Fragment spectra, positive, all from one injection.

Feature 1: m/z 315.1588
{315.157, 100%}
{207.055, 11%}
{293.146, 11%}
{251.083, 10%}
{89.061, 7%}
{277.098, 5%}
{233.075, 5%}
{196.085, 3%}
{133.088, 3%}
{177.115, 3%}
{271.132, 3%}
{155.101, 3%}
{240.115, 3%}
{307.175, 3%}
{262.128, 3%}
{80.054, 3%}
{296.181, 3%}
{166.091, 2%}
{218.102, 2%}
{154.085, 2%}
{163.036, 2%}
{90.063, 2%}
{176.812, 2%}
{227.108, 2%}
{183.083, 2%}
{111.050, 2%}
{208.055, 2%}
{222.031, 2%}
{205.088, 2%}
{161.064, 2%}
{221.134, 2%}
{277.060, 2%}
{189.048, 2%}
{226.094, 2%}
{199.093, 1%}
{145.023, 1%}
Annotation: Tentative composition C19H23O4+. Eluted at 3.0 min.

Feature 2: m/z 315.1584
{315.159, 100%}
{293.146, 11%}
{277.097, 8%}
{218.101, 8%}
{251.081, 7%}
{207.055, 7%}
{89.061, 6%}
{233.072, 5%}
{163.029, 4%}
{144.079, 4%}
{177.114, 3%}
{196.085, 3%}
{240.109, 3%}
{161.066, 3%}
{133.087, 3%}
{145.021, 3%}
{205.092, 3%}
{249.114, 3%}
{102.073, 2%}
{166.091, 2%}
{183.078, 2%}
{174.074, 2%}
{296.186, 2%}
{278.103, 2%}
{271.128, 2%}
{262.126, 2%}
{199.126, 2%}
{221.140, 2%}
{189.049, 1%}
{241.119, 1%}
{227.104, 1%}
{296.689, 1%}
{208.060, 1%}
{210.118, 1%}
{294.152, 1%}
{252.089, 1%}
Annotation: Tentative composition C19H23O4+. A better scan would help confirm this. Eluted at 2.9 min.

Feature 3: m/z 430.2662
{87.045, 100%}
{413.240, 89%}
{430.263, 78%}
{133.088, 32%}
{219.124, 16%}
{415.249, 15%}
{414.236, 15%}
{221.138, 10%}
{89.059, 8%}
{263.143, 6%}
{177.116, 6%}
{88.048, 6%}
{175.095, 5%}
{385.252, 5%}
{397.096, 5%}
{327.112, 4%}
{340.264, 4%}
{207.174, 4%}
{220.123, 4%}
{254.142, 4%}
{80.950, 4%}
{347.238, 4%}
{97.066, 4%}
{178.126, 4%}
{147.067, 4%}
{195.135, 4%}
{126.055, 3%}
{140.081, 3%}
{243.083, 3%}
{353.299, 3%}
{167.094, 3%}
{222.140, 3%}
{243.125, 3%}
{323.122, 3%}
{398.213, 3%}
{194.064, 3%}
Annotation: Losses from the precursor: NH3 to 413.240. Small ions: 89.059 C4H9O2+. Eluted at 2.9 min.

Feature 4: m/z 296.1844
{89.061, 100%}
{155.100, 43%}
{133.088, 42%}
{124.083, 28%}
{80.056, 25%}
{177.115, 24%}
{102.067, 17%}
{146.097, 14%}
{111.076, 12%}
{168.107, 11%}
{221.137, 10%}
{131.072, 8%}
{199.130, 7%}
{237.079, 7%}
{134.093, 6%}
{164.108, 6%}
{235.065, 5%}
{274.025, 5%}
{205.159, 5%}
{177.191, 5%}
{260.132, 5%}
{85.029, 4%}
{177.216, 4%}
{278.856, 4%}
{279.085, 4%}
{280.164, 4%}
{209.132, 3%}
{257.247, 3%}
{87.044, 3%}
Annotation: Tentative composition C16H26NO4+. A better scan would help confirm this. Eluted at 3.0 min.

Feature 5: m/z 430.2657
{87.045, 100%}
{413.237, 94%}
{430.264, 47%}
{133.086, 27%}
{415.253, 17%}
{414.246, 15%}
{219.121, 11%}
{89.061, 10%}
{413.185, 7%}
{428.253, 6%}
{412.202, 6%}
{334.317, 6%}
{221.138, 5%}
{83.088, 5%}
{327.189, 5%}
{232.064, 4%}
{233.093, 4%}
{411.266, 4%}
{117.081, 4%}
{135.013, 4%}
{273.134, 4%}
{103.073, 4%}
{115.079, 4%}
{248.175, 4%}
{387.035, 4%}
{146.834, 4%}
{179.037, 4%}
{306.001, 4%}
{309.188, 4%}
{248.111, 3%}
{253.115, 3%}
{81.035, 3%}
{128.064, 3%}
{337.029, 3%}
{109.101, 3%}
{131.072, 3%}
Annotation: Tentative composition C18H40NO10+. Another ion of the same compound would help confirm this. (p = 0.68). Eluted at 2.9 min.
Annotated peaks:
  430.264: C18H40NO10+ precursor
  413.237: C18H37O10+ loss of NH3
  232.064: C5H14NO9+
  221.138: C10H21O5+
  219.121: C10H19O5+

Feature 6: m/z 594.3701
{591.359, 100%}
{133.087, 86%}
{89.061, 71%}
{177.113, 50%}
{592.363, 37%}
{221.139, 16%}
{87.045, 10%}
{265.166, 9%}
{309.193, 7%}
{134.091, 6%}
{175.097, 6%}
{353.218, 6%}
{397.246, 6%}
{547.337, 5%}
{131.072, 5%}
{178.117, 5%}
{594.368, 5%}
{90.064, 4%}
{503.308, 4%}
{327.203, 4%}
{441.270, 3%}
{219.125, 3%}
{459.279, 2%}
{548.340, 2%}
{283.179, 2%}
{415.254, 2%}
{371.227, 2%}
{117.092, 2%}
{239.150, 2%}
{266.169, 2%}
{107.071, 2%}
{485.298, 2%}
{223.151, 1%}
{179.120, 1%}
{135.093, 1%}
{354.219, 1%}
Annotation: Tentative composition C25H56NO14+. A better scan would help confirm this. Eluted at 2.9 min.

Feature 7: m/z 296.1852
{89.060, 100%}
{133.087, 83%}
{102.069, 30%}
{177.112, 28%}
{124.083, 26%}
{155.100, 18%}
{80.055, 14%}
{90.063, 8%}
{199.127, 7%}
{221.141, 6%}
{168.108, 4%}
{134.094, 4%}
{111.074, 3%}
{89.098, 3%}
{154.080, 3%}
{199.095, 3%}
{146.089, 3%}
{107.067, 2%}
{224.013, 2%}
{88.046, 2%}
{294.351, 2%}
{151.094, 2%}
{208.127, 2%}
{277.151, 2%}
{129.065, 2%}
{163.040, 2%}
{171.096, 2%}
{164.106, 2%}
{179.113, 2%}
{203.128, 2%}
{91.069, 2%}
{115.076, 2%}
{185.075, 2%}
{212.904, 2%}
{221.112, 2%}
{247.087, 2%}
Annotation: Ion C16H26NO4+, likely [M+H]+ of C16H25NO4; structure open. A better scan would help confirm this. (p = 0.75). Eluted at 2.9 min.

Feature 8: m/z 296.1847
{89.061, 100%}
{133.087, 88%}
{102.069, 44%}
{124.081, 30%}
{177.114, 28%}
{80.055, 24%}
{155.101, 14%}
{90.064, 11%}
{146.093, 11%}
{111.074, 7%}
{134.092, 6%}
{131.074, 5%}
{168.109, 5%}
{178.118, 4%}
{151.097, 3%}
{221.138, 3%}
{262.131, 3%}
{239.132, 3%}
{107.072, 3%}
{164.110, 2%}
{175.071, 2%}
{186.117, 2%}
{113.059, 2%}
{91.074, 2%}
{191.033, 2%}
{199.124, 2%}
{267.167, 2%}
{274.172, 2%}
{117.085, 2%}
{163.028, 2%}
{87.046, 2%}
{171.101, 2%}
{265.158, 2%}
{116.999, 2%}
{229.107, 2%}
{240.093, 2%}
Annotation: Tentative composition C16H26NO4+. A better scan would help confirm this. Eluted at 3.0 min.

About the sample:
Sample origin: Homo sapiens
Instrument: maXis
Study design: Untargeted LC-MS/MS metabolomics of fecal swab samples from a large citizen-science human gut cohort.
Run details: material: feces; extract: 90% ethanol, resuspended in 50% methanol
Dataset: AmericanGut3K dataset
